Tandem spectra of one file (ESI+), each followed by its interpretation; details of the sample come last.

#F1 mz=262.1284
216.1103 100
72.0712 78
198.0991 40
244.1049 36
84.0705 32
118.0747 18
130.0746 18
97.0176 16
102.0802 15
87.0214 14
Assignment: Ion formula probably C11H20NO6+. This ion alone may not settle the call. Much of the strong signal is not assigned to this ion. Eluted at 1.9 min.

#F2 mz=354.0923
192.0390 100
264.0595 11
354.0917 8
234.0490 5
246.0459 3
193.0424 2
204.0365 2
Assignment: Ranked ion formulas (unconfirmed): C15H17FN3O4S+ 0.89. Top candidate: [M+H]+ of C15H16FN3O4S. Assuming C15H17FN3O4S+: fragment formulas: 234.0490 C11H9FN3S+, 192.0390 C8H6N3O3+. Eluted at 3.1 min.

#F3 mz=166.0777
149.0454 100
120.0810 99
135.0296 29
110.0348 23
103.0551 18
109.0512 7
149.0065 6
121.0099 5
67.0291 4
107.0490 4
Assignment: No confident match or formula. Eluted at 4.9 min.

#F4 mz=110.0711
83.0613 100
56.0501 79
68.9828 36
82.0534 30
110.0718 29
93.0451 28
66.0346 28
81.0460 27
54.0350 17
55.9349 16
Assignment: Ion formula probably C5H8N3+. This spectrum alone may not be enough to confirm it. Eluted at 4.9 min.

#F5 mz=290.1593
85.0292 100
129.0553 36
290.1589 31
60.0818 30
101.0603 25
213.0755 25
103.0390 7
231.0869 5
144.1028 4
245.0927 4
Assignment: Composition C13H24NO6+; not identified further. This scan alone may not settle the call. Eluted at 5.3 min.

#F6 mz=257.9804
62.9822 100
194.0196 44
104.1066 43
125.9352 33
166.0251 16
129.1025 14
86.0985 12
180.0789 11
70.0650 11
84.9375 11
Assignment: Unassigned. Eluted at 5.4 min.

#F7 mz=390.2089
390.2087 100 C14H28N7O6+ precursor
175.1197 16
373.1824 12 C14H25N6O6+ (NH3 lost)
245.1250 8
158.0931 6
302.1458 6 C11H20N5O5+ (C3H8N2O lost)
113.0706 5 C5H9N2O+
115.0858 5 C5H11N2O+
355.1699 4 C14H23N6O5+ (H2O + NH3 lost)
216.0986 4
Assignment: C14H28N7O6+; most likely C14H27N7O6 as [M+H]+. No structure assigned. Estimated probability 0.75. Eluted at 5.6 min.

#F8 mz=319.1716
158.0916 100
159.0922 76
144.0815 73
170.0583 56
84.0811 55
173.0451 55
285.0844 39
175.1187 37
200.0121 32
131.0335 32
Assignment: Small ions: 158.0916 C6H12N3O2+, 84.0811 C5H10N+. Often a marker: 84.0811 (lysine or pipecolate immonium); isomers are possible. Eluted at 5.6 min.

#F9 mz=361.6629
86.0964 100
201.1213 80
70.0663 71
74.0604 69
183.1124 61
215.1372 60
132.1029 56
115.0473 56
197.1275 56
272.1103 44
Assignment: Small ions: 86.0964 C5H12N+, 74.0604 C3H8NO+. Often a marker: 86.0964 (leucine or isoleucine immonium); isomers are possible. Eluted at 5.7 min.

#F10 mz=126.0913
41.0394 100 C3H5+ (C4H7NO lost)
69.0347 79
126.0913 25 C7H12NO+ precursor
98.0974 25
55.0544 19 C4H7+ (C3H5NO lost)
84.9593 17
98.0597 16 C5H8NO+ (C2H4 lost)
69.0570 15
44.0505 15
42.0345 14 C2H4N+ (C5H8O lost)
Assignment: Ion formula probably C7H12NO+. This spectrum alone may not be enough to confirm it. Estimated probability 0.84. Eluted at 5.8 min.

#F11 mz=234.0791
84.0813 100 C5H10N+
58.9959 56
88.0406 46
86.9906 43 C3H3OS+
142.0690 39 C7H12NS+ (C2H4O4 lost)
188.0746 31
130.0861 25 C6H12NO2+
100.0224 23
42.0347 21 C2H4N+
105.0008 12 C3H5O2S+
Assignment: Ion formula probably C9H16NO4S+. This spectrum alone may not be enough to confirm it. Estimated probability 0.63. Eluted at 5.9 min.

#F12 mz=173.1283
86.0967 100 C5H12N+ (C3H5NO2 lost)
42.0345 33 C2H4N+
127.1236 27 C7H15N2+ (CH2O2 lost)
44.0503 23 C2H6N+
71.0610 13 C3H7N2+
69.0701 11 C5H9+
43.0558 10
74.0248 5
173.1269 5 C8H17N2O2+ precursor
114.9993 4
Assignment: Ion formula probably C8H17N2O2+. This spectrum alone may not be enough to confirm it. Estimated probability 0.59. Eluted at 6.0 min.

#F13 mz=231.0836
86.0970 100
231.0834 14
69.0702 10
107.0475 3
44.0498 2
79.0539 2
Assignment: Small ions: 69.0702 C5H9+. Eluted at 6.0 min.

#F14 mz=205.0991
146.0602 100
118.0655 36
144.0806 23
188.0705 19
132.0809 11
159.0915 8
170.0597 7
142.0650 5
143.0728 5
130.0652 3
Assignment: Small ions: 132.0809 C9H10N+, 118.0655 C8H8N+. Eluted at 6.1 min.

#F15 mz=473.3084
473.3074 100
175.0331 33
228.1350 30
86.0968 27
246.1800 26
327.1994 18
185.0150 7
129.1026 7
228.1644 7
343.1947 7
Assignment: Small ions: 129.1026 C6H13N2O+, 86.0968 C5H12N+. Often a marker: 86.0968 (leucine or isoleucine immonium); isomers are possible. Eluted at 6.5 min.

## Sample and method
Source: Homo sapiens
Instrument: 6545 Q-TOF LC/MS
Title: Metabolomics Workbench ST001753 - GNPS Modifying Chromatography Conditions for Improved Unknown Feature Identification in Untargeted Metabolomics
